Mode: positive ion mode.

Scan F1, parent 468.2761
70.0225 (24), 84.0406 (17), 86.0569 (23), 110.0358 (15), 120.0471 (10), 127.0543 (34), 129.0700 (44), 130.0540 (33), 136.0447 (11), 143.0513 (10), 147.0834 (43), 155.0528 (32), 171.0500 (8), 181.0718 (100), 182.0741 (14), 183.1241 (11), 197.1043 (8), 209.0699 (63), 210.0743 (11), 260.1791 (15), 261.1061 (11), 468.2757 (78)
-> Small ions: 127.0543 C10H7+. Retention 81 s.

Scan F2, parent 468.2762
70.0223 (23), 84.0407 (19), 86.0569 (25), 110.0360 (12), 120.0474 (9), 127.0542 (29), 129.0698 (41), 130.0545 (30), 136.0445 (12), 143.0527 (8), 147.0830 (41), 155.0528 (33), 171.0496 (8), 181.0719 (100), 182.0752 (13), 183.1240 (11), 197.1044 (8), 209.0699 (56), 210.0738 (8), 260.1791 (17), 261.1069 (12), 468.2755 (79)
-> Small ions: 127.0542 C10H7+. Retention 82 s.

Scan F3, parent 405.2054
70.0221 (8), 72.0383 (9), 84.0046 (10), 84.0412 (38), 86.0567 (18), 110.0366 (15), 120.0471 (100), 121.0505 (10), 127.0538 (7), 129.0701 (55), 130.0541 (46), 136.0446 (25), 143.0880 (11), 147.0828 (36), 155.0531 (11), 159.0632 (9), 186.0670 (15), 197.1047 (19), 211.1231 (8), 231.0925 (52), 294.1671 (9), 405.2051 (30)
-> Small ions: 127.0538 C10H7+. Retention 83 s.

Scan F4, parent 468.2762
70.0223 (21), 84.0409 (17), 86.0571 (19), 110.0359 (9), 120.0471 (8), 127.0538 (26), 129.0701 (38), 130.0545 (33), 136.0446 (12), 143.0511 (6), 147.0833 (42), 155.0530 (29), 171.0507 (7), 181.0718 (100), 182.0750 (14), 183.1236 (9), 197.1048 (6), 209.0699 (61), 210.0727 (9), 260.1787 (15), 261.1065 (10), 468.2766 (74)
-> Small ions: 127.0538 C10H7+. Retention 84 s.

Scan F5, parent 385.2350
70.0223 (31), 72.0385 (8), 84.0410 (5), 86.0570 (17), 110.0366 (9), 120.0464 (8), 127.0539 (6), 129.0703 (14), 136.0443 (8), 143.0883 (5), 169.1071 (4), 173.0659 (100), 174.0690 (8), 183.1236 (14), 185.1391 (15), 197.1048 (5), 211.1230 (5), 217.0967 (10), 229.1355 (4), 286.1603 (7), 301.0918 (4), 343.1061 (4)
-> Small ions: 127.0539 C10H7+. Retention 84 s.

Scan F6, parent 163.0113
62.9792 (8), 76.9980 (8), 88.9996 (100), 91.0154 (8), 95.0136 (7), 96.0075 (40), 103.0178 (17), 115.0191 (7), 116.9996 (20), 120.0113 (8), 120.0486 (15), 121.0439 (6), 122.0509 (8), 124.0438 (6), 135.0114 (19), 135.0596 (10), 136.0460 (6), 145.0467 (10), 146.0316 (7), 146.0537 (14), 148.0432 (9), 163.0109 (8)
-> Small ions: 96.0075 C4H2NO2+, 95.0136 C5H3O2+. Retention 84 s.

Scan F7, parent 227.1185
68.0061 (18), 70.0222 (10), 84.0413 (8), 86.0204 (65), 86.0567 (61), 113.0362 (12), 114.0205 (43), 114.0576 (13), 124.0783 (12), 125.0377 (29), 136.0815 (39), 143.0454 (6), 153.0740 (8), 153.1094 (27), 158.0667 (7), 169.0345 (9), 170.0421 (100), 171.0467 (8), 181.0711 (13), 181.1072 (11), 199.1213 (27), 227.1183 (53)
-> Not annotated. Retention 85 s.

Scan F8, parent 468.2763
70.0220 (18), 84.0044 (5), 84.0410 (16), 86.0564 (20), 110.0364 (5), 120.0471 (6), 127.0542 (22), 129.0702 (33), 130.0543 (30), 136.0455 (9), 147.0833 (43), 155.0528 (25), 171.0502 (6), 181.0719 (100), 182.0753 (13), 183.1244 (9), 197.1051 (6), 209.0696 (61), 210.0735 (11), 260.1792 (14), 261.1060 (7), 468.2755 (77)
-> Small ions: 127.0542 C10H7+. Retention 85 s.

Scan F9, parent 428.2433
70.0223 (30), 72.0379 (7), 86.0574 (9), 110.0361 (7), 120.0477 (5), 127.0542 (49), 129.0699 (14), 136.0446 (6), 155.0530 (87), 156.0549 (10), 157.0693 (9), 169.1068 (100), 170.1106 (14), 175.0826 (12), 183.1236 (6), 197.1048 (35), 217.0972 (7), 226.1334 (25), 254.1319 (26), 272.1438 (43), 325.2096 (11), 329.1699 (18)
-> Small ions: 127.0542 C10H7+. Retention 87 s.

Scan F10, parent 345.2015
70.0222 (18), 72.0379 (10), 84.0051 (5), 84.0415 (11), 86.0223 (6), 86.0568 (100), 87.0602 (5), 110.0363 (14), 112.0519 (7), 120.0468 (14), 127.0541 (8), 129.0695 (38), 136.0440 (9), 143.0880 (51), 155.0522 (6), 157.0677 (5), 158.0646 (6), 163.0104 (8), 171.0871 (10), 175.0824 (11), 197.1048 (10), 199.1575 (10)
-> Small ions: 171.0871 C6H11N4O2+, 127.0541 C10H7+. Retention 88 s.

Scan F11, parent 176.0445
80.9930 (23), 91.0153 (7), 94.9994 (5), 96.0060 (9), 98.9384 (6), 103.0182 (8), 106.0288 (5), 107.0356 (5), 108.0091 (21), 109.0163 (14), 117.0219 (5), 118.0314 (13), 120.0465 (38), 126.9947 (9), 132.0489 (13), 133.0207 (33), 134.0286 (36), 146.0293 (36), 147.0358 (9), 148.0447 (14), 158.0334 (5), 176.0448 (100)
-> Precursor loses H2O to 158.0334. Retention 89 s.

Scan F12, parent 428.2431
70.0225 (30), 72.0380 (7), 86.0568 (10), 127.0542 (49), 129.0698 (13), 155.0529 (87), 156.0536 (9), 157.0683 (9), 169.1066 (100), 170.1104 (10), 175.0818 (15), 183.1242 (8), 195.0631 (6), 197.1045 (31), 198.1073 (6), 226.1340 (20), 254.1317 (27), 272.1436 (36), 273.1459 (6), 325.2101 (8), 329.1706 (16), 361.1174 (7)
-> Small ions: 127.0542 C10H7+. Retention 90 s.

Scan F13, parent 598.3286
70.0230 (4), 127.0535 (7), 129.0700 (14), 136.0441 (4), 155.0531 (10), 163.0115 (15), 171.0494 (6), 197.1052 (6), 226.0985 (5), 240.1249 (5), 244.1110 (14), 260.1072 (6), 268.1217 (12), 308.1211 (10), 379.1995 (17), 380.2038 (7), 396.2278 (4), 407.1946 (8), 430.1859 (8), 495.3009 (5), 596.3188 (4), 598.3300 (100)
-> Small ions: 127.0535 C10H7+. Retention 91 s.

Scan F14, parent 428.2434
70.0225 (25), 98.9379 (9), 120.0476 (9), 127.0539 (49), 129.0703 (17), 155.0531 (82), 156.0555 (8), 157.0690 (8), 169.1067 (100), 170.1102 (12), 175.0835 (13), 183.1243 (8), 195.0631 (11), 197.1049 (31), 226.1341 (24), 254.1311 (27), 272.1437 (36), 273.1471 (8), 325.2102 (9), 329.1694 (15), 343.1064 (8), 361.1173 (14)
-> Small ions: 127.0539 C10H7+. Retention 92 s.

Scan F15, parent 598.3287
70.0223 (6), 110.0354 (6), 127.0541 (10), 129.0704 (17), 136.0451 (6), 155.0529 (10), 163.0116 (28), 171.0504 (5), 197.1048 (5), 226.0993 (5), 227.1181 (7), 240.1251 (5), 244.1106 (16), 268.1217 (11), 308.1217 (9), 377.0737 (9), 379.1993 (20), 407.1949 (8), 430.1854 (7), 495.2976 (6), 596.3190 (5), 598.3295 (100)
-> Small ions: 127.0541 C10H7+. Retention 94 s.

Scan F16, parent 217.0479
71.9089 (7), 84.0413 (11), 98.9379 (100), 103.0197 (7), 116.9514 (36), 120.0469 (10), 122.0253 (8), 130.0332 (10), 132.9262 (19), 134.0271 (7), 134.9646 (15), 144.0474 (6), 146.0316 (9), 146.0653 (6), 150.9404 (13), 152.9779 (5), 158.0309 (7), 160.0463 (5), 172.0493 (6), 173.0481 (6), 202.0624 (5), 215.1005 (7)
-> Likely inorganic or metal-containing ion. This scan alone may not settle the call. Retention 98 s.

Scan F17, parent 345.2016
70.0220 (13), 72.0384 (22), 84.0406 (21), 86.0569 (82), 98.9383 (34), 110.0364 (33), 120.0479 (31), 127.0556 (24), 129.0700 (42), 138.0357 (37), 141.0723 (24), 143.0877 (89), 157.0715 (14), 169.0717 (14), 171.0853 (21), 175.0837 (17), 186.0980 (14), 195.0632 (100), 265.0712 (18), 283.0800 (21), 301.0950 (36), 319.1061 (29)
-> No annotation. Retention 100 s.

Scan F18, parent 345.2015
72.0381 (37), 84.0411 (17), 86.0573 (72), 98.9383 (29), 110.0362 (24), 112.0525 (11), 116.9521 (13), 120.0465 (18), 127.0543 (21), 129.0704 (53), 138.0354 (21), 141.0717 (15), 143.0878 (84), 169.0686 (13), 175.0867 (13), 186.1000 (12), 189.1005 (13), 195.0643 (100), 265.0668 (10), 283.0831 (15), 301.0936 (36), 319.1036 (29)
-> Small ions: 127.0543 C10H7+. Retention 101 s.

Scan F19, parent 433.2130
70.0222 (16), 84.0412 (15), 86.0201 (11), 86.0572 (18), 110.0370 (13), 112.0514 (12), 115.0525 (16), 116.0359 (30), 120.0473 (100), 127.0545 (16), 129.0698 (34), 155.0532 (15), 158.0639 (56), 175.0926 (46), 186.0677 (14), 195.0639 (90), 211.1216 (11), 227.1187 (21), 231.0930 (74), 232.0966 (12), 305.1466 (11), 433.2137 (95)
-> Small ions: 127.0545 C10H7+. Retention 102 s.

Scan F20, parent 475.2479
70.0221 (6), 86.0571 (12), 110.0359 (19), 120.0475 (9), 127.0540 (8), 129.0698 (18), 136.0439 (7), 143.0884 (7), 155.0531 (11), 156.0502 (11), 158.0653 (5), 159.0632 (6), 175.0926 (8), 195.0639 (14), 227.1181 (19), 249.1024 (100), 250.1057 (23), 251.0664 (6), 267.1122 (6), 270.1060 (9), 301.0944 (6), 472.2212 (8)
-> Small ions: 127.0540 C10H7+. Retention 103 s.

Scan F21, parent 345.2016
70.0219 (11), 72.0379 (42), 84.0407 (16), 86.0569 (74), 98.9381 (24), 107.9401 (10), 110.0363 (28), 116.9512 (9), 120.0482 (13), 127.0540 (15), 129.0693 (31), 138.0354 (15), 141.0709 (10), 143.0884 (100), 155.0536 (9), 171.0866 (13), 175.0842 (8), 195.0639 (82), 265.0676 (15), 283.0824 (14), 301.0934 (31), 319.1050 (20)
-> Small ions: 127.0540 C10H7+. Retention 104 s.

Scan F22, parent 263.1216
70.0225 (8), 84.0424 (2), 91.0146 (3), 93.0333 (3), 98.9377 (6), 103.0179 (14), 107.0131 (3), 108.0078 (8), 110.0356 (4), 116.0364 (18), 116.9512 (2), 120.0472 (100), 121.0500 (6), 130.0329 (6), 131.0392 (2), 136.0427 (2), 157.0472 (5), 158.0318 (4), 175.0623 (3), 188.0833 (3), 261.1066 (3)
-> Tentative formulas, best first: C14H19N2OS+, score 0.44. Retention 105 s.

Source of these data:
Organism or sample type: Paenibacillus
Instrument: impact HD
Study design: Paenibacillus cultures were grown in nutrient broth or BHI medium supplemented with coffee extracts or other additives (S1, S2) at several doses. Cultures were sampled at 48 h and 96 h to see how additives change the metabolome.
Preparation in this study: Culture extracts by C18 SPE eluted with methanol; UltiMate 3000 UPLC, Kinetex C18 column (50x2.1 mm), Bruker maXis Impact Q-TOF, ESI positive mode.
This injection: time: 96 h; material: bacterial culture extract; treatment: coffee extract; medium: Nutrient Broth
Data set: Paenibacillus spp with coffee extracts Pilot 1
Keywords: Paenibacillus, Coffee
